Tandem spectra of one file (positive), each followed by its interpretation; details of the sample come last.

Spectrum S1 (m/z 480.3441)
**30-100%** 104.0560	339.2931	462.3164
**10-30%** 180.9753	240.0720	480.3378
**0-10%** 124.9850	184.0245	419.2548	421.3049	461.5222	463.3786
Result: The ion is C24H51NO6P+. A better scan would help confirm this. Some main peaks are unassigned, so the spectrum may be mixed. Observed at 491 s.

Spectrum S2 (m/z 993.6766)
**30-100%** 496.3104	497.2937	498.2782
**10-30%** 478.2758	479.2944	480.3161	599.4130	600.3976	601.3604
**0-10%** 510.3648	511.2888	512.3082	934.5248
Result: Best ion formula, uncertain: C48H101N2O14P2+. The selected precursor is its M+2 isotope peak. Estimated probability 0.66. Observed at 456 s.

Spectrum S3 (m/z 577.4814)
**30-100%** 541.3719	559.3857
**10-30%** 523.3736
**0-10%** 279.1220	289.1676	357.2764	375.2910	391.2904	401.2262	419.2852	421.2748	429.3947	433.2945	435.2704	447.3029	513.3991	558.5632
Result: The ion is C36H65O5+. A better scan would help confirm this. Some main peaks are unassigned, so the spectrum may be mixed. Observed at 488 s.

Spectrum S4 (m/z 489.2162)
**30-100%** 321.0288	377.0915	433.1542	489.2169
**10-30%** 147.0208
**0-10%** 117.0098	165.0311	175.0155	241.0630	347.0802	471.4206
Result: Ranked ion formulas (unconfirmed): C28H35NaO4P+, score 0.08. Neutral losses: C4H8 to 433.1542. Observed at 449 s.

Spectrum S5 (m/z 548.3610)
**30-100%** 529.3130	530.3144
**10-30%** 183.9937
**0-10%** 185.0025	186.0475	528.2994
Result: Best ion formula, uncertain: C28H53NO7P+. The selected precursor is its M+2 isotope peak. Observed at 440 s.

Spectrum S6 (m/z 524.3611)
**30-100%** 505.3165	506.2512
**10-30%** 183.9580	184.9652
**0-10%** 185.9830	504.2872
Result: The ion is C26H53NO7P+. The selected precursor is its M+2 isotope peak. Observed at 469 s.

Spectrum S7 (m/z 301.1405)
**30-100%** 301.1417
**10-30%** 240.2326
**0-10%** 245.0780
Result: The ion is C16H22NaO4+. This ion alone may not settle the call. Observed at 444 s.

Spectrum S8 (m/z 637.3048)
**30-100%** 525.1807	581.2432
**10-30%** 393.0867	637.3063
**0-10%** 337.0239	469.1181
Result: Best ion formula, uncertain: C33H51O8P2+. This ion alone may not settle the call. Estimated probability 0.71. Observed at 473 s.
Peak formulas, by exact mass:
- m/z 637.3063 C33H51O8P2+ (precursor)
- m/z 581.2432 C29H43O8P2+ (C4H8 lost)
- m/z 525.1807 C25H35O8P2+ (C8H16 lost)
- m/z 393.0867 C15H23O8P2+
- m/z 337.0239 C11H15O8P2+

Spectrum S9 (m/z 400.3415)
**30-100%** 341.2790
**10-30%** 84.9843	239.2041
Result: The ion is C23H46NO4+. A better scan would help confirm this. Some main peaks are unassigned, so the spectrum may be mixed. Observed at 436 s.

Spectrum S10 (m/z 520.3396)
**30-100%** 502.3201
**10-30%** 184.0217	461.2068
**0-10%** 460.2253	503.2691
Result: The ion is C26H51NO7P+. A better scan would help confirm this. Some main peaks are unassigned, so the spectrum may be mixed. Observed at 439 s.

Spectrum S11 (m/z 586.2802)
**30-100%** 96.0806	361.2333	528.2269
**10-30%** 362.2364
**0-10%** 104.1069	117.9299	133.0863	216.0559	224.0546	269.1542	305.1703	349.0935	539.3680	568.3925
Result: Low-mass fragments fit 133.0863 C6H13O3+, 104.1069 C5H14NO+, 96.0806 C6H10N+. Observed at 442 s.

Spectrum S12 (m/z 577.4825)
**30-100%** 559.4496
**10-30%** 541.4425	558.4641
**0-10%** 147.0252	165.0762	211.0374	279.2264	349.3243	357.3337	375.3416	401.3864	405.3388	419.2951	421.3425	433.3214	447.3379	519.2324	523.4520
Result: Best ion formula, uncertain: C36H65O5+. A better scan would help confirm this. Some main peaks are unassigned, so the spectrum may be mixed. Observed at 449 s.

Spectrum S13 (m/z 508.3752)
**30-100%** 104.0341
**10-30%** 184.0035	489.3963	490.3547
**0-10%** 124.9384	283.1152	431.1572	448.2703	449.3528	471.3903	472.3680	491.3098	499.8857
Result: Best ion formula, uncertain: C26H55NO6P+. Estimated probability 0.66. Observed at 509 s.
Peak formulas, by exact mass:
- m/z 104.0341 C3H6NO3+

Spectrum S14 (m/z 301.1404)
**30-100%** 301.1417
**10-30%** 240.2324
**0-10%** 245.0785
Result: The ion is C16H22NaO4+. This ion alone may not settle the call. Observed at 489 s.

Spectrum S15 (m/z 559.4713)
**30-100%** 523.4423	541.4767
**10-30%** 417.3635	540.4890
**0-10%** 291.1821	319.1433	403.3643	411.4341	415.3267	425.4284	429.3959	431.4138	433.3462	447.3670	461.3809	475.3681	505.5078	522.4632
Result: Best ion formula, uncertain: C36H63O4+. A better scan would help confirm this. Some main peaks are unassigned, so the spectrum may be mixed. Observed at 505 s.

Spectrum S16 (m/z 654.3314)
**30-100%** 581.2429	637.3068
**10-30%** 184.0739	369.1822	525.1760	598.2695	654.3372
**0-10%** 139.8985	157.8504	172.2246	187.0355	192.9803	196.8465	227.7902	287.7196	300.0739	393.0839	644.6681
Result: Best ion formula, uncertain: C33H54NO8P2+. A better scan would help confirm this. Estimated probability 0.79. Observed at 474 s.
Peak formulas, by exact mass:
- m/z 654.3372 C33H54NO8P2+ (precursor)
- m/z 637.3068 C33H51O8P2+ (NH3 lost)
- m/z 598.2695 C29H46NO8P2+ (C4H8 lost)
- m/z 581.2429 C29H43O8P2+ (C4H11N lost)
- m/z 369.1822 C19H30O5P+
- m/z 184.0739 C5H15NO4P+

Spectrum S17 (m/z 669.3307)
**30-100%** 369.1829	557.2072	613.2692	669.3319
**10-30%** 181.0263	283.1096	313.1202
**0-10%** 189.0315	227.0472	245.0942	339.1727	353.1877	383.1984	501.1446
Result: Ranked ion formulas (unconfirmed): C34H55O9P2+, score 0.24. Neutral losses: C4H8 to 613.2692. Observed at 494 s.

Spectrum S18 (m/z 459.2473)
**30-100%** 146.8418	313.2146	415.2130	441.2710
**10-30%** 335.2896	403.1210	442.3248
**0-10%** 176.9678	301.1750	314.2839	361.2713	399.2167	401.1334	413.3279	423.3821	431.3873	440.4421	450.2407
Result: Best ion formula, uncertain: C21H41NaO7P+. A better scan would help confirm this. Some main peaks are unassigned, so the spectrum may be mixed. Observed at 459 s.

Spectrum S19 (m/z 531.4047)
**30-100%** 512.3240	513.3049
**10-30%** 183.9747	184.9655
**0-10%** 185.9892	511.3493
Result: Best ion formula, uncertain: C33H55O5+. A better scan would help confirm this. Some main peaks are unassigned, so the spectrum may be mixed. Observed at 464 s.

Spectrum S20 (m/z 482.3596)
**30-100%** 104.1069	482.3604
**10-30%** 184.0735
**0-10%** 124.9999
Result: Likely the lipid LPC O-16:0 (C24H52NO6P, [M+H]+). Estimated probability 0.84. Observed at 496 s.
Peak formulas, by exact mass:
- m/z 482.3604 C24H53NO6P+ (precursor)
- m/z 184.0735 C5H15NO4P+
- m/z 124.9999 C2H6O4P+
- m/z 104.1069 C5H14NO+

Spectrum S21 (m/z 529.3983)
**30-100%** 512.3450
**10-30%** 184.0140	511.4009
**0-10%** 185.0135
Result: Best ion formula, uncertain: C32H53N2O4+. A better scan would help confirm this. Some main peaks are unassigned, so the spectrum may be mixed. Observed at 473 s.

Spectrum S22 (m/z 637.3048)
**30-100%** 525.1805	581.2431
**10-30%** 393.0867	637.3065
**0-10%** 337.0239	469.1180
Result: Ranked ion formulas (unconfirmed): C33H51O8P2+, score 0.39. Neutral losses: C4H8 to 581.2431. Observed at 503 s.

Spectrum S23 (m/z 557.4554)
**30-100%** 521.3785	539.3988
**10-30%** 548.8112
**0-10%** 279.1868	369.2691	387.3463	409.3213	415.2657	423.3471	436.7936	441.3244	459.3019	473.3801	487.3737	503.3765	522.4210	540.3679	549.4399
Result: Best ion formula, uncertain: C36H61O4+. Some main peaks are unassigned, so the spectrum may be mixed. Observed at 511 s.

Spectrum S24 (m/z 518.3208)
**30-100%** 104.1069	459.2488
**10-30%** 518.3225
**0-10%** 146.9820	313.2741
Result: Likely the lipid LPC 16:0 (C24H50NO7P, [M+Na]+). Estimated probability 0.73. Observed at 453 s.
Peak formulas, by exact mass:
- m/z 518.3225 C24H50NNaO7P+ (precursor)
- m/z 459.2488 C21H41NaO7P+ (C3H9N lost)
- m/z 313.2741 C19H37O3+
- m/z 146.9820 C2H5NaO4P+
- m/z 104.1069 C5H14NO+

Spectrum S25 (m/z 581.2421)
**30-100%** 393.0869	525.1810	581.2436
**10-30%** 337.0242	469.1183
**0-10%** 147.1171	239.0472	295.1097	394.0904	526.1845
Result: Ranked ion formulas (unconfirmed): C30H37N4O6S+, score 0.09. Neutral losses: C4H8 to 525.1810. Low-mass fragments fit 147.1171 C11H15+. Observed at 478 s.

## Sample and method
Organism or sample type: Homo sapiens
Instrument: LTQ Velos ETD
Study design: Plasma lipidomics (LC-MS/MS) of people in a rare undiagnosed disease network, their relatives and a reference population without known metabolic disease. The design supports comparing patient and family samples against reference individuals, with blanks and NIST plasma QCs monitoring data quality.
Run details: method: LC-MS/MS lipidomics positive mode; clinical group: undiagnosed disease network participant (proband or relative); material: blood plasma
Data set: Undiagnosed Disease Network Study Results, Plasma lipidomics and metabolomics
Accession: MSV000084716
